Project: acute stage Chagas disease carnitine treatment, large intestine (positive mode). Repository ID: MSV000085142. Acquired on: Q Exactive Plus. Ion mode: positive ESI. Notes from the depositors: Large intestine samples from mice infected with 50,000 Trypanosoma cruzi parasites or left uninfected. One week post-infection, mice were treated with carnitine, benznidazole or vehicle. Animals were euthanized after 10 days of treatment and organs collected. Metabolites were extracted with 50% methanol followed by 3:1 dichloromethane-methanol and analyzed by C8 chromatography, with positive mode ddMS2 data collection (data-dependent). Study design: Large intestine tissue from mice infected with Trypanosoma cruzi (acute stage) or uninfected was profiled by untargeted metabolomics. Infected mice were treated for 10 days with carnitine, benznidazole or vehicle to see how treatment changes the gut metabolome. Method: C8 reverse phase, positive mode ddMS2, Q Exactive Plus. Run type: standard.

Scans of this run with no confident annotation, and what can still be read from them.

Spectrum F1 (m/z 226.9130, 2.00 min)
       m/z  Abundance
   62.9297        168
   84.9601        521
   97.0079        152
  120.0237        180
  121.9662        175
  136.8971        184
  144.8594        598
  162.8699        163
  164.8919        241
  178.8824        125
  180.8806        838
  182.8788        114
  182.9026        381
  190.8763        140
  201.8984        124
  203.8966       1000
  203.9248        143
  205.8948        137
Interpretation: Likely inorganic or metal-containing ion.

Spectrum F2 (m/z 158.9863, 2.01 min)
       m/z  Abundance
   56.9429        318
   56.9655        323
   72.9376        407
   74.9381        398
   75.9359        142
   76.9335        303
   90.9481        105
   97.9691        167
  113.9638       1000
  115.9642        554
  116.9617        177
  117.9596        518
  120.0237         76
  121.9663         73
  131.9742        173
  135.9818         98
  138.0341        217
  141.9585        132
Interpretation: Likely inorganic or metal-containing ion.

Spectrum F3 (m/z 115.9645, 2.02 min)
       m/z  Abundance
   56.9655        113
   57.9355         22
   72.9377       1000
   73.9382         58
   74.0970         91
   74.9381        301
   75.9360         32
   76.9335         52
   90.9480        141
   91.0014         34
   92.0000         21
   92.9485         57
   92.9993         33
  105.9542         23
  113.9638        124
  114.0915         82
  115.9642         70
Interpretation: Likely inorganic or metal-containing ion.

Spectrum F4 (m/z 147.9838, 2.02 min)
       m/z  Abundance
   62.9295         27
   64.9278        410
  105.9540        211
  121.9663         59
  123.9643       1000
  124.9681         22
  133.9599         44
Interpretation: Likely inorganic or metal-containing ion.

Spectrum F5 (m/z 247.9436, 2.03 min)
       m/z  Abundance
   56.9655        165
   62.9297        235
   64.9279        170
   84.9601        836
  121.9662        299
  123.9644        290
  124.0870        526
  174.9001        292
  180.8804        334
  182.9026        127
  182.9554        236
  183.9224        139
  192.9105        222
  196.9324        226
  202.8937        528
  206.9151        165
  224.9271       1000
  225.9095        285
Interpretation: Likely inorganic or metal-containing ion.

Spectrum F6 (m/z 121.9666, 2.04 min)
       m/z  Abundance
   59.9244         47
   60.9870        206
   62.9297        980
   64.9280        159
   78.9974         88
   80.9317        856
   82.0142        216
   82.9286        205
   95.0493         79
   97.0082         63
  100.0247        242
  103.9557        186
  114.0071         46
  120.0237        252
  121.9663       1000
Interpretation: Likely inorganic or metal-containing ion.

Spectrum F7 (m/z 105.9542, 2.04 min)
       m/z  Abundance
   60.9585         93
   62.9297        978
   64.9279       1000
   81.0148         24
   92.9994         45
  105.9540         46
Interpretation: Likely inorganic or metal-containing ion.

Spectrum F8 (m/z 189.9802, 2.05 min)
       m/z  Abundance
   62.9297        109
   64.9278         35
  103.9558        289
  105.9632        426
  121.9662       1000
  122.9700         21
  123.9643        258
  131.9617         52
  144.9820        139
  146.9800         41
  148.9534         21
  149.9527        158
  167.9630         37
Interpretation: Likely inorganic or metal-containing ion.

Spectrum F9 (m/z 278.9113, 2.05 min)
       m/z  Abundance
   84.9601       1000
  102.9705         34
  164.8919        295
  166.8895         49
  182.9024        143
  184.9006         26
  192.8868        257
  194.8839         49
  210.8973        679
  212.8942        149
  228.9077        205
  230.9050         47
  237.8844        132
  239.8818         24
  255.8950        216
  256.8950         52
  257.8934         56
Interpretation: Likely inorganic or metal-containing ion.

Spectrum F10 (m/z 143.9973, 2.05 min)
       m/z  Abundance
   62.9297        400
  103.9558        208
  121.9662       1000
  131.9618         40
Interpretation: Likely inorganic or metal-containing ion.

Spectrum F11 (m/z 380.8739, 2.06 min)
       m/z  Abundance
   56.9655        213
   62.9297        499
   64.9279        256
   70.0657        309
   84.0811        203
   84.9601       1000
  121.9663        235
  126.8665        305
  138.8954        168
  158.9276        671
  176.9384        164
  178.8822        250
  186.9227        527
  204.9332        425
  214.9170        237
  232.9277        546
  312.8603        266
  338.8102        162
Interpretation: Likely inorganic or metal-containing ion.

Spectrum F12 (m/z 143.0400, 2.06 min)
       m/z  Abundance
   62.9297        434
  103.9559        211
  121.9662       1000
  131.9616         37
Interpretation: Likely inorganic or metal-containing ion. This scan alone may not settle the call.

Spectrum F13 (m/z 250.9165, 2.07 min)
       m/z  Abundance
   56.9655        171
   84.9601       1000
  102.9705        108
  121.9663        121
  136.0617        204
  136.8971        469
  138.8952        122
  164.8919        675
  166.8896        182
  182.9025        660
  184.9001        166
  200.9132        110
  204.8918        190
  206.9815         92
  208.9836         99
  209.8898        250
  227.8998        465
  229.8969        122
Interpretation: Likely inorganic or metal-containing ion.

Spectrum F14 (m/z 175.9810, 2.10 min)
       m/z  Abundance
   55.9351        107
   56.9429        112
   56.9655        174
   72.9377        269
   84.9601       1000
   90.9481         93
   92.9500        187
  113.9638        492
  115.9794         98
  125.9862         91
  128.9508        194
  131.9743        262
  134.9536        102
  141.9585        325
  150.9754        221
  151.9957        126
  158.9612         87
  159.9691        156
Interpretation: Likely inorganic or metal-containing ion.

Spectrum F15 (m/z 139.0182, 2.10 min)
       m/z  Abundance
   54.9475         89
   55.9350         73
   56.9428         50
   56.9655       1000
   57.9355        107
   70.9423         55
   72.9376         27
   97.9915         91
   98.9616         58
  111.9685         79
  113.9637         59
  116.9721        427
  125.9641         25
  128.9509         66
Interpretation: Likely inorganic or metal-containing ion.

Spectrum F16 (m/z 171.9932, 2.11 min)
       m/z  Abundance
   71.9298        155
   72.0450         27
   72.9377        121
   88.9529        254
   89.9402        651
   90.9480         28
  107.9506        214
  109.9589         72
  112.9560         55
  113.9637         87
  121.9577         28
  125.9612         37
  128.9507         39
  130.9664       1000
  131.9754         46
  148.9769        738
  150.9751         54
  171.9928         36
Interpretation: Likely inorganic or metal-containing ion.

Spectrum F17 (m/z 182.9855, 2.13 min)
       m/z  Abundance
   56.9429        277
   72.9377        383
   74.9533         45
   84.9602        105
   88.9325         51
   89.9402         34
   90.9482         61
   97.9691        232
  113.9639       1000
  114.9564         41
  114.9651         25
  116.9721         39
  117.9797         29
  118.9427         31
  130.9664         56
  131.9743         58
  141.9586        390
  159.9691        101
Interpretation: Likely inorganic or metal-containing ion.

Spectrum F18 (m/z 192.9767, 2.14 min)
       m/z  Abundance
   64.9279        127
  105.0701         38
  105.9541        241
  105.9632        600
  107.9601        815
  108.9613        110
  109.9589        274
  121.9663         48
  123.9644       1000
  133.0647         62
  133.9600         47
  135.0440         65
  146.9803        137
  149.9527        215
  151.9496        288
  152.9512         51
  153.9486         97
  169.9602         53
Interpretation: Likely inorganic or metal-containing ion.

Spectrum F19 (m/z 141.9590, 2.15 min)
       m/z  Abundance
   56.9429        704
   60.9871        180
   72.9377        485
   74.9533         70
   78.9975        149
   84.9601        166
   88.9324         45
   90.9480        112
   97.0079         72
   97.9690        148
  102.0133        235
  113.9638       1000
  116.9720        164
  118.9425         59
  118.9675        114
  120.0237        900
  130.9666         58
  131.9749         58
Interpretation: Likely inorganic or metal-containing ion.

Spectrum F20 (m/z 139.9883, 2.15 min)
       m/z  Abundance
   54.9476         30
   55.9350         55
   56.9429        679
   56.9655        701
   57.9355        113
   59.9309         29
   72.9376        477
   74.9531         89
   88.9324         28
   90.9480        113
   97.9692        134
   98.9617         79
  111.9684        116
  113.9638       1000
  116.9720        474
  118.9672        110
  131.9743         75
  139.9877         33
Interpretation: Likely inorganic or metal-containing ion.

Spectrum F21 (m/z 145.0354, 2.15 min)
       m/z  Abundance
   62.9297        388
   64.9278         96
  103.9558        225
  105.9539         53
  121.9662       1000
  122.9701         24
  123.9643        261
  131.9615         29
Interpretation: Likely inorganic or metal-containing ion.

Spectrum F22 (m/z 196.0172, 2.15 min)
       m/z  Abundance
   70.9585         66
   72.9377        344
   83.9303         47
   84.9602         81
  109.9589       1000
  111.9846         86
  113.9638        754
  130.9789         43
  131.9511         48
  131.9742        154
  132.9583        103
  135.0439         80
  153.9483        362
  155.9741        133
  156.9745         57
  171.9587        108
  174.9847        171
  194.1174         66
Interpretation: Likely inorganic or metal-containing ion.

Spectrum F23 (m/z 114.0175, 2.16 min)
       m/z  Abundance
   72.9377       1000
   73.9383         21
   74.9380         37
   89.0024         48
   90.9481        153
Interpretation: Likely inorganic or metal-containing ion.

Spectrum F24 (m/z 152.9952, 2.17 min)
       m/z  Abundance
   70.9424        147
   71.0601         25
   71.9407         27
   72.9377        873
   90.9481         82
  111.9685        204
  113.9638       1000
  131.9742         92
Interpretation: Likely inorganic or metal-containing ion.

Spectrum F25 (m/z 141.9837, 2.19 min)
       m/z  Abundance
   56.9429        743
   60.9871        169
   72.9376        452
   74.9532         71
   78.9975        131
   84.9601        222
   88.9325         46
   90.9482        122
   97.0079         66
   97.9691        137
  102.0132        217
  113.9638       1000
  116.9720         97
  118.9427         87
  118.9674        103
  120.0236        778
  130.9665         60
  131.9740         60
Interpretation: Likely inorganic or metal-containing ion.
